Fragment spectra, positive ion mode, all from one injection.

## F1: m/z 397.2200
strong (>30%): 397.2193 [C19H34NaO7+ (precursor)]
medium (5-30%): 81.0700 [C6H9+] 93.0700 [C7H9+] 95.0856 [C7H11+] 99.0441 [C5H7O2+] 99.0804 [C6H11O+] 107.0856 [C8H11+] 109.0649 [C7H9O+] 109.1012 [C8H13+] 111.0805 [C7H11O+] 119.0856 [C9H11+] 125.0962 127.1117 [C8H15O+] 133.1011 [C10H13+] 193.1224 [C12H17O2+] 197.0784 [C8H14NaO4+] 201.1483 [C11H21O3+] 209.1170 [C12H17O3+]
What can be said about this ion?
Ion formula probably C19H34NaO7+. Eluted at 221 s.

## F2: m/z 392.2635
strong (>30%): 57.0704 [C4H9+] 83.0857 [C6H11+] 125.0961 187.1328 [C10H19O3+] 189.1122 [C9H17O4+] 201.1484 [C11H21O3+] 213.1120 [C11H17O4+] 227.1278 231.1225 [C11H19O5+] 357.2275 [C19H33O6+ (loss of H2O + NH3)]
medium (5-30%): 85.1013 [C6H13+] 97.1012 [C7H13+] 113.0961 [C7H13O+] 127.1117 [C8H15O+] 149.0234 [C8H5O3+] 175.0966 [C8H15O4+] 245.1381 [C12H21O5+] 358.2305
Best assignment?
Ion formula probably C19H38NO7+. Eluted at 222 s.

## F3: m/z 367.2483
strong (>30%): 71.0858 [C5H11+] 95.0855 [C7H11+] 99.0804 [C6H11O+] 125.0960 141.0909 [C8H13O2+] 149.0598 [C9H9O2+] 151.1118 [C10H15O+] 177.1275 [C12H17O+] 180.9896 275.2001 [C18H27O2+ (loss of C3H8O3)] 293.2104 [C18H29O3+ (loss of C3H6O2)] 367.2474 [C21H35O5+ (precursor)]
medium (5-30%): 67.0546 [C5H7+] 81.0700 [C6H9+] 93.0699 [C7H9+] 97.1012 [C7H13+] 107.0855 [C8H11+] 162.9792
Identity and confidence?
Ion C21H35O5+, likely [M+H]+ of C21H34O5; structure open. Eluted at 223 s.

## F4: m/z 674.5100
strong (>30%): 59.0496 [C3H7O+] 117.0910 [C6H13O2+]
medium (5-30%): 57.0340 [C3H5O+] 89.0597 [C4H9O2+ (*COC(C)CO)] 97.1012 [C7H13+] 107.0855 [C8H11+] 125.0961 175.1330 [C9H19O3+] 189.1122 [C9H17O4+] 227.1279 [C12H19O4+] 397.2221 469.2436
weak (<5%): 81.0700 [C6H9+] 83.0856 [C6H11+] 115.0753 [C6H11O2+] 133.0860 [C6H13O3+] 133.1010 [C10H13+] 233.1742
Annotation?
Likely PPG (11), CC(O)COC(C)COC(C)COC(C)COC(C)COC(C)COC(C)COC(C)COC(C)COC(C)COC(C)CO (C33H68O12, [M+NH4]+). Class: Organooxygen compounds. Eluted at 223 s.
Possible structures for C33H68O12 [M+NH4]+ (probability): PPG (11), CC(O)COC(C)COC(C)COC(C)COC(C)COC(C)COC(C)COC(C)COC(C)COC(C)COC(C)CO (88%); other (12%)

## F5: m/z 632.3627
strong (>30%): 81.0699 [C6H9+] 93.0698 [C7H9+] 95.0855 [C7H11+] 97.1012 [C7H13+] 107.0855 [C8H11+] 109.1012 [C8H13+] 123.0804 125.0962 133.1012 [C10H13+] 137.0961 [C9H13O+] 189.1122 [C9H17O4+] 213.1121 [C11H17O4+] 227.1279 [C12H19O4+] 253.1431 [C14H21O4+]
medium (5-30%): 83.0857 [C6H11+] 99.0440 [C5H7O2+] 111.0805 [C7H11O+] 151.1116 [C10H15O+]
What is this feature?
Ion formula probably C29H55NNaO12+. This ion alone may not settle the call. Eluted at 223 s.

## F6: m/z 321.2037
strong (>30%): 321.2038 [C17H30NaO4+ (precursor)]
medium (5-30%): 71.0858 [C5H11+] 81.0700 [C6H9+] 95.0856 [C7H11+] 165.1275 [C11H17O+] 207.1015 303.2314
weak (<5%): 55.0547 [C4H7+] 83.0492 [C5H7O+] 84.0446 93.0699 [C7H9+] 99.0804 [C6H11O+] 107.0856 [C8H11+] 109.1012 [C8H13+] 123.1176 [C9H15+] 124.1201 125.0960 261.2213
What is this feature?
Ion C17H30NaO4+, likely [M+Na]+ of C17H30O4; structure open. This ion alone may not settle the call. Eluted at 224 s.

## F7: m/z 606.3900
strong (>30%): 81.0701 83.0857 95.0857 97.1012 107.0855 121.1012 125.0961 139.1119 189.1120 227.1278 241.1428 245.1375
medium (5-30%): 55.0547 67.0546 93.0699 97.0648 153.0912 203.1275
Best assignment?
By mass alone: 107.0855 C8H11+, 97.1012 C7H13+, 95.0857 C7H11+, 93.0699 C7H9+, 83.0857 C6H11+, 81.0701 C6H9+, 67.0546 C5H7+, 55.0547 C4H7+. Formula candidates: C34H57NO6P+, score 0.20. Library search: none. Eluted at 224 s.

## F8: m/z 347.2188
strong (>30%): 69.0702 [C5H9+] 81.0701 [C6H9+] 95.0855 [C7H11+] 97.1012 [C7H13+] 109.1013 [C8H13+] 113.0962 [C7H13O+] 123.1168 [C9H15+] 125.0961 313.2364 347.2201 [C19H32NaO4+ (precursor)]
medium (5-30%): 57.0704 [C4H9+] 71.0859 [C5H11+] 83.0857 [C6H11+] 99.0805 [C6H11O+] 107.0856 [C8H11+] 121.1012 135.0805 [C9H11O+] 257.2111 [C15H29O3+ (loss of C4H3NaO)]
Identity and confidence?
Ion C19H32NaO4+, likely [M+Na]+ of C19H32O4; structure open. This scan alone may not settle the call. Eluted at 224 s.

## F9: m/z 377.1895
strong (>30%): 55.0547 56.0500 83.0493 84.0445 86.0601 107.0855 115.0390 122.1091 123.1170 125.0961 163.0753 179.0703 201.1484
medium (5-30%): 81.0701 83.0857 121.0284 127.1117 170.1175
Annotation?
By mass alone: 123.1170 C9H15+, 115.0390 C5H7O3+, 107.0855 C8H11+, 86.0601 C4H8NO+, 84.0445 C4H6NO+, 83.0857 C6H11+, 81.0701 C6H9+, 56.0500 C3H6N+, 55.0547 C4H7+. Possible markers: 84.0445 (glutamate or glutamine fragment). Formula candidates: C20H29N2O3S+, score 0.23. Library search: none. Eluted at 225 s.

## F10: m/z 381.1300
strong (>30%): 192.1381 213.0369 [C7H10NaO6+] 381.1310 [C20H22NaO6+ (precursor)]
medium (5-30%): 59.0496 [C3H7O+] 71.0858 [C5H11+] 81.0700 [C6H9+] 93.0699 [C7H9+] 95.0855 [C7H11+] 99.0440 [C5H7O2+] 99.0804 [C6H11O+] 107.0856 [C8H11+] 109.1012 [C8H13+] 123.0805 125.0960 135.0804 [C9H11O+] 290.2108 335.1459 347.1857
Annotation?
Ion formula probably C20H22NaO6+. This scan alone may not settle the call. Eluted at 225 s.

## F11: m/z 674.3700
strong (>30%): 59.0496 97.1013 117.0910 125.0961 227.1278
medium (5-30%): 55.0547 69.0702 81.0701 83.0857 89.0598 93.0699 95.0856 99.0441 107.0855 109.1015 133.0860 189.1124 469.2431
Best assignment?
By mass alone: 109.1015 C8H13+, 107.0855 C8H11+, 97.1013 C7H13+, 95.0856 C7H11+, 93.0699 C7H9+, 89.0598 C4H9O2+, 83.0857 C6H11+, 81.0701 C6H9+, 69.0702 C5H9+, 59.0496 C3H7O+, 55.0547 C4H7+. Possible markers: 89.0598 (polyethylene glycol unit). Formula candidates: C40H52NO8+, score 0.11. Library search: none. Eluted at 225 s.

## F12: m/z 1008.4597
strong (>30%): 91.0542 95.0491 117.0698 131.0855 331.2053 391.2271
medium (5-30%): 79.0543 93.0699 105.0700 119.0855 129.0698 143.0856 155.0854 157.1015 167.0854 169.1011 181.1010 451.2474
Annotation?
By mass alone: 169.1011 C13H13+, 157.1015 C12H13+, 155.0854 C12H11+, 143.0856 C11H11+, 131.0855 C10H11+, 129.0698 C10H9+, 119.0855 C9H11+, 117.0698 C9H9+, 105.0700 C8H9+, 93.0699 C7H9+, 91.0542 C7H7+, 79.0543 C6H7+. Possible markers: 91.0542 (benzyl or tropylium). No confident formula. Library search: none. Eluted at 226 s.

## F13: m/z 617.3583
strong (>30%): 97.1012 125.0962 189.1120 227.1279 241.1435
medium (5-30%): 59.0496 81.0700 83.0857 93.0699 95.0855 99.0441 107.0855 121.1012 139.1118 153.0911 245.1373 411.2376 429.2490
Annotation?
By mass alone: 107.0855 C8H11+, 97.1012 C7H13+, 95.0855 C7H11+, 93.0699 C7H9+, 83.0857 C6H11+, 81.0700 C6H9+, 59.0496 C3H7O+. No confident formula. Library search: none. Eluted at 226 s.

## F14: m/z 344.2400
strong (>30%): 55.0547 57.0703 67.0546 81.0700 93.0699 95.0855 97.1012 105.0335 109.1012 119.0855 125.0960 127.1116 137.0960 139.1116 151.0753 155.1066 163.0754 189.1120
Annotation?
By mass alone: 119.0855 C9H11+, 109.1012 C8H13+, 97.1012 C7H13+, 95.0855 C7H11+, 93.0699 C7H9+, 81.0700 C6H9+, 67.0546 C5H7+, 57.0703 C4H9+, 55.0547 C4H7+. No confident formula. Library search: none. Eluted at 226 s.

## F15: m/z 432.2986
strong (>30%): 81.0701 [C6H9+] 93.0699 [C7H9+] 95.0855 [C7H11+] 99.0440 [C5H7O2+] 107.0854 [C8H11+] 109.1012 [C8H13+] 119.0855 [C9H11+] 125.0960 227.1278 [C12H19O4+]
medium (5-30%): 71.0494 [C4H7O+] 83.0856 [C6H11+] 85.0649 [C5H9O+] 97.1011 [C7H13+] 99.0805 [C6H11O+] 109.0650 [C7H9O+] 121.1011 123.0803 135.0804 [C9H11O+]
Which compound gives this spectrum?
Ion formula probably C22H42NO7+. This scan alone may not settle the call. Eluted at 226 s.

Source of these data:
Species: Homo sapiens
Instrument: Q Exactive
Extract: ethanol-water (9:1)
Method: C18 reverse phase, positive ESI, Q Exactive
Material: arm skin swab
Time: day 5
Keywords: SEED, untargeted metabolomics, fecal
